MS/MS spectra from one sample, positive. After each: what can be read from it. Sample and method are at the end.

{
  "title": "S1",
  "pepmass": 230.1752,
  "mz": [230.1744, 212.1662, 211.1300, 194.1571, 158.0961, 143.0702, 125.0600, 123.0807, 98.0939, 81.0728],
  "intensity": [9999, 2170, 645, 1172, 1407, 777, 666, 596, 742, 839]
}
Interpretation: Composition C12H24NO3+; not identified further. tR 1.0 min.

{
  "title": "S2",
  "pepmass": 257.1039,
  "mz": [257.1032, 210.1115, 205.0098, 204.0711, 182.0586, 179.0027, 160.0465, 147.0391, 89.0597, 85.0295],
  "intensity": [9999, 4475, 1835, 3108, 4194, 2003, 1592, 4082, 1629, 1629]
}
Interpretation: Small ions: 89.0597 C4H9O2+. Possible markers: 89.0597 (polyethylene glycol unit). No formula scored well. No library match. tR 1.0 min.

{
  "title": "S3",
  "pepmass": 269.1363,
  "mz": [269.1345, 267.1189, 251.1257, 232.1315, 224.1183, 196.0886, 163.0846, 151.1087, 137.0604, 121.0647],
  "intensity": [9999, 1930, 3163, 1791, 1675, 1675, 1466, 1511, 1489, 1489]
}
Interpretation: Neutral losses: H2O to 251.1257. Small ions: 121.0647 C8H9O+. No formula scored well. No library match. tR 1.0 min.

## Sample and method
Source: Homo sapiens
Acquired on: maXis
Method: maXis QTOF LC-MS
Treatment: diet with more than 30 types of plants
Project: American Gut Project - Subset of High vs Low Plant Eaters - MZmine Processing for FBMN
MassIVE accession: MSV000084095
